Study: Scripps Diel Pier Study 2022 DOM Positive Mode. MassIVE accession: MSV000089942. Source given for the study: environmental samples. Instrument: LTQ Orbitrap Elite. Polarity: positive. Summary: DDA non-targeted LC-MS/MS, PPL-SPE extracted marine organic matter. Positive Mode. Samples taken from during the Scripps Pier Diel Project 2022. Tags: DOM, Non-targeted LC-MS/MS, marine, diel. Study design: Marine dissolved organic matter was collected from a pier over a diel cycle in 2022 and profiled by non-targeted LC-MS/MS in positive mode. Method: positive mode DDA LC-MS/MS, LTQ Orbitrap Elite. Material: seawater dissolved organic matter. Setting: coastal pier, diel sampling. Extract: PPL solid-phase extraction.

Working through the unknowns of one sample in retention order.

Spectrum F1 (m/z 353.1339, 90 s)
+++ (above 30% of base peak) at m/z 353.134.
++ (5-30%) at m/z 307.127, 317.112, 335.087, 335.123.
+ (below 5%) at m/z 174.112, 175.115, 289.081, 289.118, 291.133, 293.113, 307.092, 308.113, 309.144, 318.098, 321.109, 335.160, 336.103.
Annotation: Ion formula probably C16H21N2O7+. This spectrum alone may not be enough to confirm it. Confidence 0.79.
Peak formulas, by exact mass: 353.134 C16H21N2O7+ (precursor) | 335.123 C16H19N2O6+ | 317.112 C16H17N2O5+ | 308.113 C15H18NO6+ | 307.127 C15H19N2O5+ | 307.092 C14H15N2O6+ | 293.113 C14H17N2O5+ | 291.133 C15H19N2O4+ | 289.118 C15H17N2O4+ | 289.081 C14H13N2O5+ | 174.112 C8H16NO3+

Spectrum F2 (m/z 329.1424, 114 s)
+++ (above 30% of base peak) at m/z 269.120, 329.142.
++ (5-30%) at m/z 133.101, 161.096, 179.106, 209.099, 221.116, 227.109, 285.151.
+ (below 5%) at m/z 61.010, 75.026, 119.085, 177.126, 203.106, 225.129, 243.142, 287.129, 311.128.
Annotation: Losses from the precursor: C2H4O2 to 269.120. By mass alone: 133.101 C10H13+, 119.085 C9H11+.

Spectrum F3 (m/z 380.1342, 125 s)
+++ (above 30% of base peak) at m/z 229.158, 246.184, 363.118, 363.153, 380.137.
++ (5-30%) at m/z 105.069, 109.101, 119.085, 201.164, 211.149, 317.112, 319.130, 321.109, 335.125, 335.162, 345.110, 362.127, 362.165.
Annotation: By mass alone: 119.085 C9H11+, 109.101 C8H13+, 105.069 C8H9+.

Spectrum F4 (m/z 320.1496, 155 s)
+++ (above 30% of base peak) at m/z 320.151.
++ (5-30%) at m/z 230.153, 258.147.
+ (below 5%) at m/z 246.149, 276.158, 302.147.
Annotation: Losses from the precursor: CO2 to 276.158, C2H2O3 to 246.149. Candidate ion formulas, none certain: C17H22NO5+ (77% of fragment height).

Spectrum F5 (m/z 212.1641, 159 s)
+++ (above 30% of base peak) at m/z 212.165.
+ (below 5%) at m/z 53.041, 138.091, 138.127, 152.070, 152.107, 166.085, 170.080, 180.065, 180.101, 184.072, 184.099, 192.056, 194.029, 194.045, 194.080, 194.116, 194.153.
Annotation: Composition C12H22NO2+; not identified further.

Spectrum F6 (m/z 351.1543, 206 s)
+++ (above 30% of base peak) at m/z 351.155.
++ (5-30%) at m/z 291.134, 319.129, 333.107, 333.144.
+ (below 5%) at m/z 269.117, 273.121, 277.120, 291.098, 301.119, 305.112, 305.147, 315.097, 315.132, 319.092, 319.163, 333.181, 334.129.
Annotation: Ion formula probably C17H23N2O6+.

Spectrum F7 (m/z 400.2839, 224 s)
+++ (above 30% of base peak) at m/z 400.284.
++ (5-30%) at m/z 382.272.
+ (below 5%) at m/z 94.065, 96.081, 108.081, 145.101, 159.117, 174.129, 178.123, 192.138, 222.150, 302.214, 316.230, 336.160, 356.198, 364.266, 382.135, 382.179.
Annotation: Ion formula probably C25H38NO3+. A better scan would help confirm this. Confidence 0.83.
Peak formulas, by exact mass: 400.284 C25H38NO3+ (precursor) | 382.272 C25H36NO2+ | 192.138 C12H18NO+ | 159.117 C12H15+ | 145.101 C11H13+ | 108.081 C7H10N+ | 96.081 C6H10N+ | 94.065 C6H8N+

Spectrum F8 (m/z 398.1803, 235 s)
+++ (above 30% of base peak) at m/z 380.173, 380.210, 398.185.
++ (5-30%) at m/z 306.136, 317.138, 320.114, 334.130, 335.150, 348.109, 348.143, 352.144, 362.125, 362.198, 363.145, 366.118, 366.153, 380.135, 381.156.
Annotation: Ion formula probably C19H28NO8+.

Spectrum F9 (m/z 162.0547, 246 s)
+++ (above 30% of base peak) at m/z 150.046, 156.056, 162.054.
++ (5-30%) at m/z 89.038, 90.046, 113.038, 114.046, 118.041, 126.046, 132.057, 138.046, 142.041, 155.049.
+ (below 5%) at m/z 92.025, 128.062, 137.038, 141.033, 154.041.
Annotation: Composition C9H8NO2+; not identified further.

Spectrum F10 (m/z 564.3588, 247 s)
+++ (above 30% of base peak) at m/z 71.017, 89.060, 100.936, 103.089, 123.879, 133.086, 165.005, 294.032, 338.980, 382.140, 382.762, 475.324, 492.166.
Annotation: Ion formula probably C24H54NO13+.

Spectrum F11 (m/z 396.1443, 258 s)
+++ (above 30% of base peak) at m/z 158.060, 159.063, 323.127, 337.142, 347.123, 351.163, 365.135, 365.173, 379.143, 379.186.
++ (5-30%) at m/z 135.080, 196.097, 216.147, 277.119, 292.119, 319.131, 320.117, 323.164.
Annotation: By mass alone: 135.080 C9H11O+.

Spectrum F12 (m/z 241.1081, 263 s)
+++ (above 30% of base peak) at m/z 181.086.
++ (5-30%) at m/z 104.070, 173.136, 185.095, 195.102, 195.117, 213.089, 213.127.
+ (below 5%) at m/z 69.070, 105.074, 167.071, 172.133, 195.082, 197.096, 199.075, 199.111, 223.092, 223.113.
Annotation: Losses from the precursor: C2H4O2 to 181.086.

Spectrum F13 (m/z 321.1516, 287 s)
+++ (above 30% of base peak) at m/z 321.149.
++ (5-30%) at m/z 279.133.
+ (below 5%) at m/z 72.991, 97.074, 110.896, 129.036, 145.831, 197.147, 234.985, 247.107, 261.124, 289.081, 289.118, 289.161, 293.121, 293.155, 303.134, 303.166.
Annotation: Losses from the precursor: CO to 293.155, C2H4 to 293.121. By mass alone: 72.991 C2HO3+.

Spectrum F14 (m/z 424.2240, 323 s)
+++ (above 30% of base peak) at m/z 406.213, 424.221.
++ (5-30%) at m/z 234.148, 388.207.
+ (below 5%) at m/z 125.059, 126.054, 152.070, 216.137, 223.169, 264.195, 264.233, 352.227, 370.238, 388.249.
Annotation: Likely formula C23H34ClNO4 ([M+H]+, ion C23H35ClNO4+). A better scan would help confirm this. Confidence 0.84.
Peak formulas, by exact mass: 424.221 C23H35ClNO4+ (precursor) | 406.213 C23H33ClNO3+ | 234.148 C14H20NO2+ | 152.070 C8H10NO2+

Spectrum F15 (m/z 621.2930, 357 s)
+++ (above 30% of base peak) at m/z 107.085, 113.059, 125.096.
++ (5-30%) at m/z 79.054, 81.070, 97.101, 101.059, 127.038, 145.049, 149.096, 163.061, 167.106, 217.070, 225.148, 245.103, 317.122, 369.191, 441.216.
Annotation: By mass alone: 167.106 C10H15O2+, 149.096 C10H13O+, 145.049 C6H9O4+, 127.038 C6H7O3+, 125.096 C8H13O+, 113.059 C6H9O2+, 107.085 C8H11+, 101.059 C5H9O2+, 97.101 C7H13+, 81.070 C6H9+, 79.054 C6H7+. Candidate ion formulas, none certain: C36H42N2NaO6+ (94% of fragment height).
